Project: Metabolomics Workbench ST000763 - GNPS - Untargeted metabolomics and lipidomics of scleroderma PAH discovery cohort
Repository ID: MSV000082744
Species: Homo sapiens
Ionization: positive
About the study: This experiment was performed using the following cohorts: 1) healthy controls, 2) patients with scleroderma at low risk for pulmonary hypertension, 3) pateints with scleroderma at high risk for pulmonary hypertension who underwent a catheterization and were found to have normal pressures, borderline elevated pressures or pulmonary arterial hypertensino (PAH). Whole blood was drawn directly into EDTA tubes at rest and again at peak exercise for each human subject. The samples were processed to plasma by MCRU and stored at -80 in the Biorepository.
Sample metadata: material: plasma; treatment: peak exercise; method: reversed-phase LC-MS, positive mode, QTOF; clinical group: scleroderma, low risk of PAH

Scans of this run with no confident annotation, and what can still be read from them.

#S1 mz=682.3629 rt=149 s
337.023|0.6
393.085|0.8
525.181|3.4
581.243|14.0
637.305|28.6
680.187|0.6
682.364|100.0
Neutral losses: C2H7N to 637.305. Candidate ion formulas, none certain: C31H56NO15+ (87% of fragment height).

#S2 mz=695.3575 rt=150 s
59.063|16.4
100.113|1.1 <C6H14N+>
525.181|0.9 <C25H35O8P2+>
580.539|0.8
581.240|4.7 <C29H43O8P2+>
637.305|15.3 <C33H51O8P2+ (C2H6N2 lost)>
638.313|0.6
654.331|4.6 <C33H54NO8P2+ (C2H3N lost)>
693.133|0.5
695.358|100.0 <C35H57N2O8P2+ precursor>
Best ion formula, uncertain: C35H57N2O8P2+. Another ion of the same compound would help confirm this.

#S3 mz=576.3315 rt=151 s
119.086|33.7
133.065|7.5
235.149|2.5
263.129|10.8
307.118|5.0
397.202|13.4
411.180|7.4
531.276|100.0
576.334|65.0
Neutral losses: C2H7N to 531.276. By mass alone: 119.086 C9H11+. Candidate ion formulas, none certain: C35H46NO6+ (96% of fragment height).

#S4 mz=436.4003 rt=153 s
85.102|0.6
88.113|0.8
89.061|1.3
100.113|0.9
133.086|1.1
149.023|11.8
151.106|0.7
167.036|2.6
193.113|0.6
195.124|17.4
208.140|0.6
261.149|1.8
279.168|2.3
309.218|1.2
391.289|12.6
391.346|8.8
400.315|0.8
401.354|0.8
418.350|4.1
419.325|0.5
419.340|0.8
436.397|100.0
Best ion formula, uncertain: C24H54NO5+. A better scan would help confirm this.

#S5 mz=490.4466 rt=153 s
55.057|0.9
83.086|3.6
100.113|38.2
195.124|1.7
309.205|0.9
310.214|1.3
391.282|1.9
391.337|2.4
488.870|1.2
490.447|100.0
By mass alone: 100.113 C6H14N+, 83.086 C6H11+. Candidate ion formulas, none certain: C28H60NO5+ (59% of fragment height).

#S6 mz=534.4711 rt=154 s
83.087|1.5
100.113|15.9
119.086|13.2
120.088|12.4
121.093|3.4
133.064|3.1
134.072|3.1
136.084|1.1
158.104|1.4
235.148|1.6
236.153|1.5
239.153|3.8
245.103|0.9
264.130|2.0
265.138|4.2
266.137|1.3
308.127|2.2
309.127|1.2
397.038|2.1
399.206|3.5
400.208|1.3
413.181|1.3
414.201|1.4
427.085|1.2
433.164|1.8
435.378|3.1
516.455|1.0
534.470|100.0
By mass alone: 119.086 C9H11+, 100.113 C6H14N+.

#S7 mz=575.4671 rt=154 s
119.087|1.8
125.095|1.3
171.104|1.4
175.147|1.1
265.212|2.2
277.208|1.3
279.239|2.2
291.231|3.1 <C19H31O2+>
315.285|1.5
317.249|1.5
371.331|1.2
389.344|4.5 <C26H45O2+>
403.358|12.2 <C27H47O2+>
407.329|2.4
411.328|1.3
417.370|1.7
425.347|4.2
443.342|2.5
459.386|1.6
461.365|8.6 <C29H49O4+>
473.367|1.4
475.378|5.7 <C30H51O4+>
515.338|1.2
521.433|4.6 <C36H57O2+ (3 H2O lost)>
531.276|1.2
539.450|8.4 <C36H59O3+ (2 H2O lost)>
557.456|45.4 <C36H61O4+ (H2O lost)>
575.467|100.0 <C36H63O5+ precursor>
Best ion formula, uncertain: C36H63O5+. A better scan would help confirm this.

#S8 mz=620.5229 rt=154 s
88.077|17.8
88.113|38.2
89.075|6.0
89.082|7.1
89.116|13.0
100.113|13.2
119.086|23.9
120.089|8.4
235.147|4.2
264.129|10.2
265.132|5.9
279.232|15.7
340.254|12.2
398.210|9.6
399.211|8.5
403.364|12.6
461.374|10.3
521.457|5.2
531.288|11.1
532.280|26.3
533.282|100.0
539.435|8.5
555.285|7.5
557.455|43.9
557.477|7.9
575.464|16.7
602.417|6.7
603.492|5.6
Neutral losses: C2H7N to 575.464. By mass alone: 119.086 C9H11+, 100.113 C6H14N+, 88.113 C5H14N+.

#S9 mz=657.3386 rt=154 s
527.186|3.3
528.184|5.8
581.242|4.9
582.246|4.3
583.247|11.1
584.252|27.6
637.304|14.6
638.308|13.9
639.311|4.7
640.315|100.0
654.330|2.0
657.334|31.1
Neutral losses: NH3 to 640.315. Candidate ion formulas, none certain: C41H45N4O4+ (55% of fragment height); C32H53N2O10S+ (59% of fragment height); C40H48F2N2O2P+ (64% of fragment height).

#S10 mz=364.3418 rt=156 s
89.061|21.7
133.086|7.6
151.097|100.0 <C6H15O4+>
347.316|36.5 <C20H43O4+ (NH3 lost)>
364.344|33.5 <C20H46NO4+ precursor>
[M+NH4]+ of C20H42O4; probably 2-[2-(2-tetradecoxyethoxy)ethoxy]ethanol, CCCCCCCCCCCCCCOCCOCCOCCO or a near isomer. Likely class: Organooxygen compounds.
Possible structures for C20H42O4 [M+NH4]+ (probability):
- 2-[2-(2-tetradecoxyethoxy)ethoxy]ethanol, CCCCCCCCCCCCCCOCCOCCOCCO, p=72%
- none of these, p=28%

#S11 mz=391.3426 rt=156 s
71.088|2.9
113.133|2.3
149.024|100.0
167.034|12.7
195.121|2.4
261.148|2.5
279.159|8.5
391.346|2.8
Ion formula C22H47O5+; adduct and structure open. A better scan would help confirm this.

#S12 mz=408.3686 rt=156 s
89.061|15.3
133.087|18.8
149.023|15.6
151.097|4.5 <C6H15O4+>
167.036|2.2
177.111|6.1
195.123|100.0 <C8H19O5+>
279.161|2.0
391.286|5.7
391.343|73.1 <C22H47O5+ (NH3 lost)>
408.369|54.1 <C22H50NO5+ precursor>
[M+NH4]+ of C22H46O5; a weak lead is 2-[2-[2-(2-tetradecoxyethoxy)ethoxy]ethoxy]ethanol, CCCCCCCCCCCCCCOCCOCCOCCOCCO or something close to it. Likely class: Organooxygen compounds.
Possible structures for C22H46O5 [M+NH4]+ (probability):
- 2-[2-[2-(2-tetradecoxyethoxy)ethoxy]ethoxy]ethanol, CCCCCCCCCCCCCCOCCOCCOCCOCCO, p=51%
- none of these, p=49%

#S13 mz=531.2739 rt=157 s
117.071|1.6
119.087|76.4 <C9H11+>
133.065|17.0 <C9H9O+>
135.081|2.1
235.148|4.8 <C18H19+>
237.165|1.7
243.102|3.3 <C15H15O3+>
261.113|1.9
263.129|15.1 <C15H19O4+>
279.124|1.8
307.120|8.2 <C16H19O6+>
397.202|16.6 <C24H29O5+>
411.182|13.7 <C24H27O6+>
531.274|100.0 <C33H39O6+ precursor>
Best ion formula, uncertain: C33H39O6+. Another ion of the same compound would help confirm this.

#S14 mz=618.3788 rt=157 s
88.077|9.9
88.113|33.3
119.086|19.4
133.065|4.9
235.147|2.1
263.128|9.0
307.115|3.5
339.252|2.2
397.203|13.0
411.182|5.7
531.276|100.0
By mass alone: 119.086 C9H11+, 88.077 C4H10NO+.

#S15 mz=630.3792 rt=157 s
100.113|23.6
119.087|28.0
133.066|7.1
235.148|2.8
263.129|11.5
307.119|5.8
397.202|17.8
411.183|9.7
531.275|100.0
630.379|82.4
By mass alone: 119.087 C9H11+. Candidate ion formulas, none certain: C39H52NO6+ (84% of fragment height).

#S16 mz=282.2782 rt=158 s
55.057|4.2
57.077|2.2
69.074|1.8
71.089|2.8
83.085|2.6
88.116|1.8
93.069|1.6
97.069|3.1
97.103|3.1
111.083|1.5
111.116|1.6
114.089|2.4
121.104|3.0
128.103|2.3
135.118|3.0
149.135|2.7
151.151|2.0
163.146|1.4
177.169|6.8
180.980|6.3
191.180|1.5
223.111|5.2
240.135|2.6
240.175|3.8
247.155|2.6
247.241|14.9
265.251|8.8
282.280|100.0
Ion formula C18H36NO+; adduct and structure open.

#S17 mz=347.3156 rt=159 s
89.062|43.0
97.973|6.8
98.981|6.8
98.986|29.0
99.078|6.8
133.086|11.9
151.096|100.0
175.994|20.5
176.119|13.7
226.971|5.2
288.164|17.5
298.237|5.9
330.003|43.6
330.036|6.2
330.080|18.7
[M+H]+ of C20H42O4; a weak lead is 2-[2-(2-tetradecoxyethoxy)ethoxy]ethanol, CCCCCCCCCCCCCCOCCOCCOCCO or something close to it.

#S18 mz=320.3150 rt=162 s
57.073|2.2
71.087|2.6
89.061|32.0
107.071|100.0 <C4H11O3+>
200.059|3.6
237.130|2.2
303.289|79.3 <C18H39O3+ (NH3 lost)>
320.315|37.8 <C18H42NO3+ precursor>
[M+NH4]+ of C18H38O3; a weak lead is 2-(2-tetradecoxyethoxy)ethanol, CCCCCCCCCCCCCCOCCOCCO or something close to it.
Possible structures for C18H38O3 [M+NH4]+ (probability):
- 2-(2-tetradecoxyethoxy)ethanol, CCCCCCCCCCCCCCOCCOCCO, p=62%
- none of these, p=38%

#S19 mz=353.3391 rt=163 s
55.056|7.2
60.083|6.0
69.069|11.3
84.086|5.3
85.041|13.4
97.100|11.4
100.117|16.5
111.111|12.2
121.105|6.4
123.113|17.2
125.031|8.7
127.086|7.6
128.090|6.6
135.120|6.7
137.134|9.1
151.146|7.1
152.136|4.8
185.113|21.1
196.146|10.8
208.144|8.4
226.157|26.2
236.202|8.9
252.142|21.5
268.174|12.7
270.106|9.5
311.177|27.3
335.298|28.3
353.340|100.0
Best ion formula, uncertain: C23H45O2+. A better scan would help confirm this.
